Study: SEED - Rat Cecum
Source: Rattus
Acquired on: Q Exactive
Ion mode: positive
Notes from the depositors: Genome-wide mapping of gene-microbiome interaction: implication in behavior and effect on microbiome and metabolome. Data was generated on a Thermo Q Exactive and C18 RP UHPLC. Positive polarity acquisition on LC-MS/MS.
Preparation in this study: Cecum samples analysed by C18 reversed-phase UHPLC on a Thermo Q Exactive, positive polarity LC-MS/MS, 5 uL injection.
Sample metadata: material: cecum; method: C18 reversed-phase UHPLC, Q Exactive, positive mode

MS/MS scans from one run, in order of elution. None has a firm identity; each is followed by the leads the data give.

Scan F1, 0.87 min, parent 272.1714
60.0559 (33), 70.0654 (518, C4H8N+), 96.0281 (37), 112.0870 (60, C5H10N3+), 114.0910 (40, C6H12NO+), 116.0704 (66, C5H10NO2+), 128.1075 (60, C7H14NO+), 140.0816 (68, C6H10N3O+), 158.0925 (50, C6H12N3O2+), 175.1187 (731, C6H15N4O2+), 255.1449 (62, C11H19N4O3+), 272.1710 (999, C11H22N5O3+ (precursor))
Which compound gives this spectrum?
[M+H]+ of C11H21N5O3; a weak lead is Prolylarginine, N=C(N)NCCCC(NC(=O)C1CCCN1)C(=O)O or something close to it. Class: Carboxylic acids and derivatives.
Chance of each structure for C11H21N5O3 [M+H]+: Prolylarginine, N=C(N)NCCCC(NC(=O)C1CCCN1)C(=O)O 0.61; not listed 0.39

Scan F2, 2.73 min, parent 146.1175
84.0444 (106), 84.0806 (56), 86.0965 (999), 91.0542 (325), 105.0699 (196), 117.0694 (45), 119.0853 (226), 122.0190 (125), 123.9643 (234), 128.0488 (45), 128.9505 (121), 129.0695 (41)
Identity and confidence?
Ion formula C7H16NO2+; adduct and structure open.

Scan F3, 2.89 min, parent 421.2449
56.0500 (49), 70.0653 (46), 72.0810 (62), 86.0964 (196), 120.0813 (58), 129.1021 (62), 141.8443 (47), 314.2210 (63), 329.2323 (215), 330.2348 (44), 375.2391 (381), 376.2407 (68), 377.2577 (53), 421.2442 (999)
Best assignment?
Mass differences fit CH2O2 to 375.2391. Fragments with one fitting formula: 129.1021 C6H13N2O+, 86.0964 C5H12N+, 72.0810 C4H10N+, 70.0653 C4H8N+, 56.0500 C3H6N+. Formula: undetermined. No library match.

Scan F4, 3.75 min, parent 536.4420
64.0784 (27), 72.0810 (371, C4H10N+), 86.0965 (27, C5H12N+), 112.0756 (48, C6H10NO+), 284.8919 (30), 394.3114 (144), 412.3199 (87), 430.3346 (39), 448.3405 (52, C27H46NO4+), 459.3203 (29), 465.3706 (41), 501.4091 (37), 519.4155 (230, C31H55N2O4+), 536.4415 (999, C31H58N3O4+ (precursor))
Best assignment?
Ion C31H58N3O4+, likely [M+H]+ of C31H57N3O4; structure open.

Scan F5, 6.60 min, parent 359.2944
67.0548 (150, C5H7+), 81.0700 (494, C6H9+), 93.0697 (258, C7H9+), 95.0855 (667, C7H11+), 107.0854 (428, C8H11+), 109.1012 (441, C8H13+), 121.1012 (579, C9H13+), 123.1171 (153, C9H15+), 135.1168 (862, C10H15+), 149.1326 (713, C11H17+), 163.1478 (332, C12H19+), 195.1387 (285, C12H19O2+), 249.1865 (175), 359.2945 (999, C24H39O2+ (precursor))
Best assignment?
[M+H-H2O]+ of C24H40O3; best candidate, uncertain: Lithocholic acid, CC(CCC(=O)O)C1CCC2C3CCC4CC(O)CCC4(C)C3CCC12C.
Chance of each structure for C24H40O3 [M+H-H2O]+: Lithocholic acid, CC(CCC(=O)O)C1CCC2C3CCC4CC(O)CCC4(C)C3CCC12C 0.61; CC(CCC(=O)O)C1CCC2C3CCC4CCCC(O)C4(C)C3CCC12C 0.04; 7alpha-Hydroxy-5beta-cholan-24-oic Acid, CC(CCC(=O)O)C1CCC2C3C(O)CC4CCCCC4(C)C3CCC12C 0.03; not listed 0.32
